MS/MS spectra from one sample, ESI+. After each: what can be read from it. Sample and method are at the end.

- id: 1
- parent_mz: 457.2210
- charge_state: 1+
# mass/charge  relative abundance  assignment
67.0542  32
71.0490  30
81.0697  36
91.0539  35
93.0697  39  C7H9+
95.0854  43  C7H11+
105.0697  31
107.0854  39  C8H11+
109.1010  51  C8H13+
119.0853  43  C9H11+
121.1009  33
131.0852  86  C10H11+
133.1008  37  C10H13+
137.0957  42  C9H13O+
159.0801  106  C11H11O+
161.0957  64  C11H13O+
163.0738  35
174.0673  31
177.0899  51  C11H13O2+
187.0749  126  C12H11O2+
189.0907  43  C12H13O2+
203.1062  87  C13H15O2+
205.0854  90  C12H13O3+
215.0697  139  C13H11O3+
219.1007  81  C13H15O3+
231.1009  45  C14H15O3+
233.0801  134  C13H13O4+
249.1111  111  C14H17O4+
259.0957  112  C15H15O4+ loss of C11H18O3
277.1063  911  C15H17O5+ loss of C11H16O2
278.1096  78
351.1943  33
395.1837  62  C24H27O5+ loss of C2H6O2
413.1937  33
421.2324  47
457.2198  999  C26H33O7+ (precursor)
ID: Ion formula C26H33O7+; adduct and structure open. A better scan would help confirm this. Confidence 0.95. RT 4.2 min.

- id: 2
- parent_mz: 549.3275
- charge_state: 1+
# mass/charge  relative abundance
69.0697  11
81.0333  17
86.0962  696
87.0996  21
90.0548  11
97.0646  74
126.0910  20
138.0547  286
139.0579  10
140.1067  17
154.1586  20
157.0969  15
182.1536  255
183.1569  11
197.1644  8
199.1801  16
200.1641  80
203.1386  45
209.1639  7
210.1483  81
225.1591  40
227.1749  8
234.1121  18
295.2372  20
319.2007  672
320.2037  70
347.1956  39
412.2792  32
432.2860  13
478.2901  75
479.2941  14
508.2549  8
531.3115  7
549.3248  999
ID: Tentative formulas, best first: C28H45N4O7+, score 0.10. Low-mass fragments fit 138.0547 C7H8NO2+, 97.0646 C6H9O+, 86.0962 C5H12N+. RT 4.3 min.

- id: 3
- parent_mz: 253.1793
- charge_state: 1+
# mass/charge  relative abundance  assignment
67.0542  193  C5H7+ loss of C10H18O3
69.0698  305  C5H9+ loss of C10H16O3
71.0490  182  C4H7O+ loss of C11H18O2
74.0963  326
81.0697  466  C6H9+ loss of C9H16O3
83.0491  211  C5H7O+ loss of C10H18O2
85.0646  178  C5H9O+ loss of C10H16O2
93.0697  331  C7H9+ loss of C8H16O3
95.0853  462  C7H11+ loss of C8H14O3
105.0696  233  C8H9+ loss of C7H16O3
107.0853  501  C8H11+ loss of C7H14O3
109.0645  188  C7H9O+ loss of C8H16O2
109.1010  736  C8H13+ loss of C7H12O3
111.1166  193  C8H15+ loss of C7H10O3
119.0853  393  C9H11+ loss of C6H14O3
121.1009  464
125.0958  230  C8H13O+ loss of C7H12O2
133.1009  387  C10H13+ loss of C5H12O3
135.1165  428  C10H15+ loss of C5H10O3
137.0959  273  C9H13O+ loss of C6H12O2
147.1165  365  C11H15+ loss of C4H10O3
151.1115  303  C10H15O+ loss of C5H10O2
159.1163  225  C12H15+ loss of C3H10O3
161.1322  181  C12H17+ loss of C3H8O3
175.1117  212  C12H15O+ loss of C3H10O2
175.1477  291  C13H19+ loss of C2H6O3
177.0880  999
181.1219  210  C11H17O2+ loss of C4H8O
189.1633  304  C14H21+ loss of CH2O2 + H2O
193.1195  597
199.1477  188  C15H19+ loss of 3 H2O
209.1142  248
212.1282  217
217.1582  517  C15H21O+ loss of 2 H2O
235.1687  897  C15H23O2+ loss of H2O
253.1787  551  C15H25O3+ (precursor)
ID: Ion formula C15H25O3+; adduct and structure open. A better scan would help confirm this. Confidence 0.98. RT 4.3 min.

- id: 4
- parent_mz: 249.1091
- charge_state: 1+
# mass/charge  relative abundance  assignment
67.0543  15  C5H7+ loss of C7H11NaO4
69.0698  15  C5H9+ loss of C7H9NaO4
81.0697  21  C6H9+ loss of C6H9NaO4
83.0489  14  C5H7O+ loss of C7H11NaO3
91.0540  15  C7H7+ loss of C5H11NaO4
93.0696  30  C7H9+ loss of C5H9NaO4
95.0853  31  C7H11+ loss of C5H7NaO4
105.0697  28  C8H9+ loss of C4H9NaO4
107.0852  25  C8H11+ loss of C4H7NaO4
109.0648  13  C7H9O+ loss of C5H9NaO3
109.1009  28  C8H13+ loss of C4H5NaO4
119.0853  44  C9H11+ loss of C3H7NaO4
121.0647  17  C8H9O+ loss of C4H9NaO3
121.1010  19
123.0801  14  C8H11O+ loss of C4H7NaO3
133.1009  39  C10H13+ loss of C2H5NaO4
135.0802  14  C9H11O+ loss of C3H7NaO3
135.1165  21  C10H15+ loss of C2H3NaO4
147.0800  17  C10H11O+ loss of C2H7NaO3
147.1164  21  C11H15+ loss of CH3NaO4
161.0957  20  C11H13O+ loss of CH5NaO3
172.0748  16
175.1111  16  C12H15O+ loss of H3NaO3
175.1479  14
179.1068  14  C11H15O2+ loss of CH3NaO2
189.0887  58  C10H14NaO2+ loss of C2H4O2
189.1633  127
190.0857  96
203.1419  17
207.0993  95  C10H16NaO3+ loss of C2H2O
208.0998  22
213.1275  20
213.1641  15
231.1374  28
231.1739  27
249.1091  999  C12H18NaO4+ (precursor)
ID: Likely formula C12H18O4 ([M+Na]+, ion C12H18NaO4+). Another ion of the same compound would help confirm this. Confidence 0.90. RT 4.3 min.

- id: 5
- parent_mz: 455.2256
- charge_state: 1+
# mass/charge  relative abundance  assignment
55.0544  9
81.0698  8
95.0853  16  C7H11+
107.0853  8
109.0284  15  C6H5O2+
109.1010  9
111.0805  9
121.1011  12
123.0802  8
137.0231  8
163.0723  109  C8H12NaO2+
165.0876  13
177.0882  33  C9H14NaO2+
195.0985  17  C9H16NaO3+
207.0969  10
208.0689  9
225.1090  27  C10H18NaO4+
239.1229  10
250.1512  11
292.1264  10
299.0896  8
306.1417  22  C13H21N3NaO4+ loss of C9H11NO
313.1629  100  C15H22N4NaO2+ loss of C7H10O3
314.1674  11
321.1890  49  C14H26N4NaO3+ loss of C8H6O2
329.0983  41  C14H16N3NaO5+•
331.1174  9
331.1732  144  C15H24N4NaO3+ loss of C7H8O2
332.1766  16
349.1836  349  C15H26N4NaO4+ loss of C7H6O
350.1868  38
361.1242  61
362.1279  8
437.2178  9
437.2686  10
455.2252  999  C22H32N4NaO5+ (precursor)
ID: Likely formula C22H32N4O5 ([M+Na]+, ion C22H32N4NaO5+). A better scan would help confirm this. Confidence 0.77. RT 4.2 min.
Candidates for C22H32N4O5 [M+Na]+, with the chance of each: 37% CC(C)CC1NC(=O)C(C)N(C)C(=O)CNC(=O)C(C(O)c2ccccc2)N(C)C1=O; 63% not listed

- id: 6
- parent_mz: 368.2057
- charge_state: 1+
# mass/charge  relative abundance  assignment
55.0545  11
67.0543  17
69.0698  13
79.0540  11
81.0697  30
83.0490  28
93.0697  24
95.0490  15
95.0854  27
105.0698  14
107.0853  20
109.1010  20
111.0438  96  C6H7O2+
113.0595  30
119.0854  16
121.1010  63
125.0958  12
131.0853  12
133.1010  16
135.1163  15
139.0387  999  C7H7O3+
140.0420  45
145.1009  16
147.1165  12
149.0960  23
159.1164  13
161.0959  12
165.0900  12
167.1063  79  C10H15O2+
185.1169  83  C10H17O3+ loss of C9H13NO3
208.0966  11
305.1384  13
323.1480  28
332.2215  63
350.2326  53
368.2087  105  C19H30NO6+ (precursor)
ID: Likely formula C19H26O6 ([M+NH4]+, ion C19H30NO6+). Confidence 0.84. RT 4.2 min.

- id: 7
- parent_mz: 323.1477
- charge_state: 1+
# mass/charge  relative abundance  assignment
55.0544  66  C4H7+
67.0542  47  C5H7+
69.0699  58  C5H9+
71.0491  98  C4H7O+
81.0697  416  C6H9+
83.0490  106  C5H7O+
93.0697  75  C7H9+
95.0853  312  C7H11+
97.1010  44  C7H13+
99.0802  120  C6H11O+
105.0696  44  C8H9+
107.0853  70  C8H11+
109.1010  83  C8H13+
111.0439  299  C6H7O2+
113.0958  81  C7H13O+
119.0853  49  C9H11+
121.1009  177
123.0438  135  C7H7O2+
123.0801  247  C8H11O+
133.1009  61  C10H13+ loss of C7H10O6
135.1166  53  C10H15+ loss of C7H8O6
139.0387  999  C7H7O3+ loss of C10H16O3
149.1322  56  C11H17+ loss of C6H6O6
155.1063  109  C9H15O2+ loss of C8H8O4
159.1164  45  C12H15+ loss of C5H8O6
167.0335  208  C8H7O4+ loss of C9H16O2
167.1062  95  C10H15O2+ loss of C7H8O4
169.0491  91  C8H9O4+ loss of C9H14O2
185.1171  70  C10H17O3+ loss of C7H6O3
195.0284  194  C9H7O5+ loss of C8H16O
199.1324  61  C11H19O3+ loss of C6H4O3
201.1632  48  C15H21+ loss of C2H2O6
209.1507  116
253.1406  95
291.1220  50  C16H19O5+ loss of CH4O
305.0921  57
ID: Tentatively COC1CCCC(C)OC(=O)Cc2cc(O)cc(O)c2C(=O)C1 (C17H22O6, [M+H]+). Confidence 0.52. RT 4.2 min.
Candidates for C17H22O6 [M+H]+, with the chance of each: 52% COC1CCCC(C)OC(=O)Cc2cc(O)cc(O)c2C(=O)C1; 10% COC1CCC(=O)c2c(O)cc(O)cc2CC(=O)OC(C)CC1; 9% 7-methoxyresorcylide, COC1CCCC(C)OC(=O)c2c(O)cc(O)cc2CC(=O)C1; 6% Curvulone B, COC(=O)Cc1cc(O)cc(O)c1C(=O)CC1CCCC(C)O1; 23% not listed

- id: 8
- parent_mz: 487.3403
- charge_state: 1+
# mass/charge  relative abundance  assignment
69.0698  138  C5H9+
71.0490  308  C4H7O+
81.0698  196  C6H9+
83.0853  122  C6H11+
85.0647  120  C5H9O+
93.0697  131  C7H9+
95.0854  230  C7H11+
97.1010  134  C7H13+
107.0853  360  C8H11+
109.1010  388  C8H13+
119.0854  125  C9H11+
121.1010  248
123.0800  130  C8H11O+
123.1165  215  C9H15+
125.0958  519  C8H13O+
127.1115  596  C8H15O+
133.1009  127  C10H13+
143.1063  999  C8H15O2+
145.1008  125  C11H13+
157.1008  183  C12H13+
159.1164  136  C12H15+
183.1163  145  C14H15+
225.1274  121  C16H17O+
259.1688  245  C17H23O2+
283.1693  273  C19H23O2+
311.2000  220  C21H27O2+ loss of C9H20O3
361.2520  124
365.2461  118
390.0703  203
407.2564  156  C27H35O3+ loss of C3H12O2
433.3092  189  C30H41O2+ loss of 3 H2O
446.1317  159
451.3191  350  C30H43O3+ loss of 2 H2O
469.2700  999
469.3300  209  C30H45O4+ loss of H2O
470.2734  181
ID: Ion formula C30H47O5+; adduct and structure open. Confidence 1.00. RT 4.2 min.

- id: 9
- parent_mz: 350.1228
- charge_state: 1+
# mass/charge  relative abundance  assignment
81.0333  147  C5H5O+
85.0646  94  C5H9O+
86.0962  131  C5H12N+
99.0438  373  C5H7O2+
120.0441  77  C7H6NO+
132.0441  336  C8H6NO+
146.0597  379  C9H8NO+
148.0389  79  C8H6NO2+
150.0546  390  C8H8NO2+
162.0544  68  C9H8NO2+ loss of C8H12O5
170.0596  244  C11H8NO+ loss of C6H12O6
174.0545  107  C10H8NO2+ loss of C7H12O5
184.0753  84  C12H10NO+ loss of C5H10O6
186.0544  147  C11H8NO2+ loss of C6H12O5
188.0703  77  C11H10NO2+ loss of C6H10O5
192.0651  609  C10H10NO3+ loss of C7H10O4
200.0701  170  C12H10NO2+ loss of C5H10O5
212.0702  188  C13H10NO2+ loss of C4H10O5
214.0495  313  C12H8NO3+ loss of C5H12O4
214.0841  81
216.0650  117  C12H10NO3+ loss of C5H10O4
228.0651  386  C13H10NO3+ loss of C4H10O4
230.0806  89  C13H12NO3+ loss of C4H8O4
246.1119  74  C14H16NO3+ loss of C3H4O4
256.0598  438  C14H10NO4+ loss of C3H10O3
257.1312  112
258.0756  349  C14H12NO4+ loss of C3H8O3
274.0704  999  C14H12NO5+ loss of C3H8O2
275.0734  83
276.0858  200  C14H14NO5+ loss of C3H6O2
288.0862  137  C15H14NO5+ loss of C2H6O2
303.1364  393
304.1399  113
318.0963  601  C16H16NO6+ loss of CH4O
319.0995  73
350.1226  407  C17H20NO7+ (precursor)
ID: Likely formula C17H19NO7 ([M+H]+, ion C17H20NO7+). Confidence 0.84. RT 4.3 min.

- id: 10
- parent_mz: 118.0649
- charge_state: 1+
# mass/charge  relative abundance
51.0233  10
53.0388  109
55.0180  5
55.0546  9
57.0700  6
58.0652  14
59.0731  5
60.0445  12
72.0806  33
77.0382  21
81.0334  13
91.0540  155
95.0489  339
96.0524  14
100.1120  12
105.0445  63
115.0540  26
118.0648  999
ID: Ion formula C8H8N+; adduct and structure open. RT 4.3 min.

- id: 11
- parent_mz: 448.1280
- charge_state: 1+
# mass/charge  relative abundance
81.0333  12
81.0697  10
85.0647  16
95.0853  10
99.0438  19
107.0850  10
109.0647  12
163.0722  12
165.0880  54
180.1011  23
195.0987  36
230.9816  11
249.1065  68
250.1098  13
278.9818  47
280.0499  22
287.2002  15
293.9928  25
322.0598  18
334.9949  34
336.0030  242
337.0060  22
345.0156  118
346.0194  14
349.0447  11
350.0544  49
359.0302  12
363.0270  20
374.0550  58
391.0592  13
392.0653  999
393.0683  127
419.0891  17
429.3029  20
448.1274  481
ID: Reads as metal adduct ion. Confidence 0.50. RT 4.2 min.

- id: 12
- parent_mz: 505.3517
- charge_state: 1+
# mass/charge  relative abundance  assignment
69.0698  147  C5H9+
71.0490  260  C4H7O+
81.0333  440  C5H5O+
81.0697  168  C6H9+
83.0855  109  C6H11+
85.0646  105  C5H9O+
95.0853  186  C7H11+
97.1011  126  C7H13+
107.0853  290  C8H11+
109.1010  289  C8H13+
121.1009  213
123.1163  117  C9H15+
125.0959  469  C8H13O+
127.1115  541  C8H15O+
135.1164  108  C10H15+
143.1063  999  C8H15O2+
157.1007  142  C12H13+
159.1163  135  C12H15+
183.1165  110  C14H15+
219.1369  148  C14H19O2+
259.1692  131  C17H23O2+
277.0960  165
278.1034  179
283.1700  162
293.1328  111
321.0864  237
322.0934  137
361.2513  338
379.2612  175
421.3092  281  C29H41O2+ loss of CH8O4
433.3093  119  C30H41O2+ loss of H8O4
439.3189  138  C29H43O3+ loss of CH6O3
451.3197  269  C30H43O3+ loss of 3 H2O
469.3315  269  C30H45O4+ loss of 2 H2O
475.2271  121
487.3442  201
ID: Likely formula C30H48O6 ([M+H]+, ion C30H49O6+). Confidence 0.84. RT 4.2 min.

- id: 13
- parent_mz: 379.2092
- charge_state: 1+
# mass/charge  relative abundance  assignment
67.0542  224  C5H7+
69.0698  203  C5H9+
81.0697  481  C6H9+
93.0697  225  C7H9+
95.0489  310  C6H7O+
95.0853  520  C7H11+
107.0852  334  C8H11+
109.1010  258  C8H13+
119.0852  380  C9H11+
121.1008  290
123.0438  620  C7H7O2+
123.1166  325  C9H15+
132.0805  203
133.1009  270  C10H13+
135.1166  192  C10H15+
143.0941  375
145.1009  278  C11H13+
147.1165  265  C11H15+
155.0337  280  C7H7O4+
163.0724  748
173.1320  201  C13H17+
177.0882  591
178.0921  308
189.0906  234  C12H13O2+ loss of C9H18O4
197.0806  277  C10H13O4+ loss of C11H18O2
201.0910  235  C13H13O2+ loss of C8H18O4
203.1426  233  C14H19O+ loss of C7H12O5
207.1000  700
208.1036  527
221.1523  189  C14H21O2+ loss of C7H10O4
232.1324  219
297.1829  252
325.1786  407  C21H25O3+ loss of 3 H2O
343.1892  999  C21H27O4+ loss of 2 H2O
360.2539  209
361.1980  407
ID: Likely formula C21H30O6 ([M+H]+, ion C21H31O6+). Confidence 0.78. RT 4.3 min.
Candidates for C21H30O6 [M+H]+, with the chance of each: 4% Bicycloalternarene D, CC(=CCCC(C)(O)C1CC2=C(CCC(O)C2=O)O1)CCC=C(C)C(=O)O; 3% Bicycloalternarene C, CC(=CCCC(C)(O)C1CC2=C(O1)C(O)CCC2=O)CCC=C(C)C(=O)O; 3% Bicycloalternarene F, CC(=CCCC1(C)OC2=C(CC1O)C(=O)CCC2O)CCC=C(C)C(=O)O; 90% not listed

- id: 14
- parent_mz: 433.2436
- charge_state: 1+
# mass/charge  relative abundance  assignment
58.0653  999  C3H8N+
81.0334  30
86.0962  109  C5H12N+
100.0393  48  C4H6NO2+
115.0864  162  C5H11N2O+
129.0655  91  C5H9N2O2+
132.0806  130  C9H10N+
134.0962  133  C9H12N+
141.0656  183  C6H9N2O2+
143.0813  134  C6H11N2O2+
150.0907  51  C9H12NO+
160.0754  947  C10H10NO+
161.0789  60
169.0604  246  C7H9N2O3+
171.1488  227  C9H19N2O+
189.1020  43  C11H13N2O+
196.1440  35
199.1438  254  C10H19N2O2+
210.1598  131  C11H20N3O+
214.1183  498  C9H16N3O3+
217.0969  198  C12H13N2O2+
224.1389  139  C11H18N3O2+
235.1076  30
238.1545  413  C12H20N3O2+ loss of C10H13NO3
239.1597  30
242.1494  60  C11H20N3O3+ loss of C11H13NO2
270.1807  54  C13H24N3O3+ loss of C9H9NO2
302.1492  130  C16H20N3O3+ loss of C6H13NO2
312.1699  140  C18H22N3O2+ loss of C4H11NO3
320.1599  75  C16H22N3O4+ loss of C6H11NO
327.2020  153  C15H27N4O4+ loss of C7H6O
330.1806  41  C18H24N3O3+ loss of C4H9NO2
378.0494  72
392.0674  34
415.2330  240  C22H31N4O4+ loss of H2O
416.2372  39
ID: [M+H]+ of C22H32N4O5; a weak lead is CC(C)CC1NC(=O)C(C)N(C)C(=O)CNC(=O)C(C(O)c2ccccc2)N(C)C1=O or something close to it. Confidence 0.66. RT 4.2 min.
Candidates for C22H32N4O5 [M+H]+, with the chance of each: 66% CC(C)CC1NC(=O)C(C)N(C)C(=O)CNC(=O)C(C(O)c2ccccc2)N(C)C1=O; 34% not listed

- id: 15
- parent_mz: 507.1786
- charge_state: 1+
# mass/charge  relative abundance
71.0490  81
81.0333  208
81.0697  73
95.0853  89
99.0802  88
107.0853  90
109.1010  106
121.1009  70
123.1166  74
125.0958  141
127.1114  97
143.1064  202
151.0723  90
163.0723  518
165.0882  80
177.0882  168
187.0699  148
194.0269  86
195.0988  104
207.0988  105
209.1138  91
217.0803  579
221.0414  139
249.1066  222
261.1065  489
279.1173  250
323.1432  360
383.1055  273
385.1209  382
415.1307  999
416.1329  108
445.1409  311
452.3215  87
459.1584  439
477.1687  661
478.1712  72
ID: Losses from the precursor: CH2O to 477.1687. Low-mass fragments fit 143.1064 C8H15O2+, 127.1114 C8H15O+, 125.0958 C8H13O+, 123.1166 C9H15+, 109.1010 C8H13+, 107.0853 C8H11+, 99.0802 C6H11O+, 95.0853 C7H11+, 81.0697 C6H9+, 81.0333 C5H5O+, 71.0490 C4H7O+. RT 4.3 min.

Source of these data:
Species: Alternaria
Instrument: Q Exactive
Preparation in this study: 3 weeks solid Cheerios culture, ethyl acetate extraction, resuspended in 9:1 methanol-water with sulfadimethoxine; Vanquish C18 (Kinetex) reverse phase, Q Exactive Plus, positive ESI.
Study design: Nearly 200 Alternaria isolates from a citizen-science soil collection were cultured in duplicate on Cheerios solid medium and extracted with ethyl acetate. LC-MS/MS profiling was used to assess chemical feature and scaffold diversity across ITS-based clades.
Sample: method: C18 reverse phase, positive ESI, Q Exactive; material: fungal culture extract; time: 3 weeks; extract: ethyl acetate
Project: Chemical and Genetic Fungal Diversity
Tags: LCMS, ALTERNARIA
MassIVE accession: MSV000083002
